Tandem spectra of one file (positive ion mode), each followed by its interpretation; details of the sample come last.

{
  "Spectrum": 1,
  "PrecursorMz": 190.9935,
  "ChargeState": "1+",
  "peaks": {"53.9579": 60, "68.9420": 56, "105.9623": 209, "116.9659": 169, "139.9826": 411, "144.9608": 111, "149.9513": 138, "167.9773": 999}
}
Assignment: Likely inorganic or metal-containing ion. Observed at 178 s.

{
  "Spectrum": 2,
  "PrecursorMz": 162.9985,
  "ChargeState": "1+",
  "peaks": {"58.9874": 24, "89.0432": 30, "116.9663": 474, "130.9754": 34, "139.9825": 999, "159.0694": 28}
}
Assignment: Likely inorganic or metal-containing ion. Observed at 181 s.

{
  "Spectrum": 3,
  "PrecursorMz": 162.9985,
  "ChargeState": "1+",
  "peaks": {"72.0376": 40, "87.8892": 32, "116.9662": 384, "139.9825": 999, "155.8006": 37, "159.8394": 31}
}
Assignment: Likely inorganic or metal-containing ion. Observed at 186 s.

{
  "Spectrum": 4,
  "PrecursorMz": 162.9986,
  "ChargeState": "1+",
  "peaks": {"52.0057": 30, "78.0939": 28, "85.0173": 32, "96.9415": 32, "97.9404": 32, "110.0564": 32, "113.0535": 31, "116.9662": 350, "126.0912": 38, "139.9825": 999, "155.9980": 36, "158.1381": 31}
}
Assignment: Likely inorganic or metal-containing ion. A better scan would help confirm this. Observed at 203 s.

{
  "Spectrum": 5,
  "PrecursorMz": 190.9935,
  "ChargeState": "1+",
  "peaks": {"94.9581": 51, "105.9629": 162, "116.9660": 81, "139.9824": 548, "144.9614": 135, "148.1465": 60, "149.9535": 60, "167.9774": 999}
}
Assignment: Likely inorganic or metal-containing ion. Observed at 208 s.

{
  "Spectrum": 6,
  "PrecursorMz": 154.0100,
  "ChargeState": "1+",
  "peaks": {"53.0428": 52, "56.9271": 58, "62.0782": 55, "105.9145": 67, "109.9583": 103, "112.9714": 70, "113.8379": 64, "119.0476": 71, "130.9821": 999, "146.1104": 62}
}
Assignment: Likely inorganic or metal-containing ion. Observed at 216 s.

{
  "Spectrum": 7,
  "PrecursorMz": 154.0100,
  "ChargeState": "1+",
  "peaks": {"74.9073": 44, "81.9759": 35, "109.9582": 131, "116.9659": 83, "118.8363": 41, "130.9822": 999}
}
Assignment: Likely inorganic or metal-containing ion. Observed at 221 s.

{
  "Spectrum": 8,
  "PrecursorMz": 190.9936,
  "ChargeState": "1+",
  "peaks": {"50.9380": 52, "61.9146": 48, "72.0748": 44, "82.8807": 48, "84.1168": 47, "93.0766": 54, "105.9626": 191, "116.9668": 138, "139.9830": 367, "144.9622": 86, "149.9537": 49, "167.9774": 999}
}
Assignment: Likely inorganic or metal-containing ion. Observed at 223 s.

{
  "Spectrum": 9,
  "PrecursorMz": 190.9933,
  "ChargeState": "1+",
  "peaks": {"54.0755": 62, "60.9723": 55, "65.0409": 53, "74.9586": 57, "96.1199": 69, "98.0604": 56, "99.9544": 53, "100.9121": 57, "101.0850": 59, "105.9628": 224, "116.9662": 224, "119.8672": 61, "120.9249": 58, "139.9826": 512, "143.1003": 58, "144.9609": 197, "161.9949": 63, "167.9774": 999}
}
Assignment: Likely inorganic or metal-containing ion. Observed at 234 s.

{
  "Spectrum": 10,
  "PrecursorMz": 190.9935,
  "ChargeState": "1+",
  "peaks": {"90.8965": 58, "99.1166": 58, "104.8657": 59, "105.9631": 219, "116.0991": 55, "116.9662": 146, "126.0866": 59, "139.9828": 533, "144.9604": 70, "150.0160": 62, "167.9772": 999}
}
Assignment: Likely inorganic or metal-containing ion. Observed at 246 s.

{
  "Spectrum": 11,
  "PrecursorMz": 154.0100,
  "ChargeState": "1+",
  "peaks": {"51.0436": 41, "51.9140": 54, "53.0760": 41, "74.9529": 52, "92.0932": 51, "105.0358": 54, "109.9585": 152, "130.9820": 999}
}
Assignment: Likely inorganic or metal-containing ion. A better scan would help confirm this. Observed at 249 s.

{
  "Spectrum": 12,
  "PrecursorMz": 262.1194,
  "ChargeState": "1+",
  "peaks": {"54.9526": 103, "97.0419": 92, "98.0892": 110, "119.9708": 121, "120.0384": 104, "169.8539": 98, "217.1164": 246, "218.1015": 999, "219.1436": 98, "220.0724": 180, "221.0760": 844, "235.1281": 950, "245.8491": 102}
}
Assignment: Tentative composition C13H16N3O3+. Much of the strong signal is not assigned to this ion. Observed at 256 s.

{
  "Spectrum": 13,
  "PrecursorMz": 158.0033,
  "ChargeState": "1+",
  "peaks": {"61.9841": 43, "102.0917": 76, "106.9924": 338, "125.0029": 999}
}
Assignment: Tentative composition C2H9NO3PS+. Much of the strong signal is not assigned to this ion. Observed at 373 s.

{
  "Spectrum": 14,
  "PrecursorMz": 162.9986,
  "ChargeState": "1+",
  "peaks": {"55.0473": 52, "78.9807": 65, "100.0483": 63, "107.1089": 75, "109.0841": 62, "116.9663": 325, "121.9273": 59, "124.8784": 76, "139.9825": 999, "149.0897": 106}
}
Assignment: Likely inorganic or metal-containing ion. Observed at 375 s.

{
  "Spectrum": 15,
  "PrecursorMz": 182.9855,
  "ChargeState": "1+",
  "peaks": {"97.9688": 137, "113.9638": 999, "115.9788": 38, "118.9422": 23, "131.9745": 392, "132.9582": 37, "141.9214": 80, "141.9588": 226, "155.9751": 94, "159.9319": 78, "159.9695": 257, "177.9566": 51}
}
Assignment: Likely inorganic or metal-containing ion. Observed at 880 s.

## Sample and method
Source given for the study: environmental samples
Sample metadata: material: algae extract; extract: PPL solid-phase extraction; method: laboratory 4
Title: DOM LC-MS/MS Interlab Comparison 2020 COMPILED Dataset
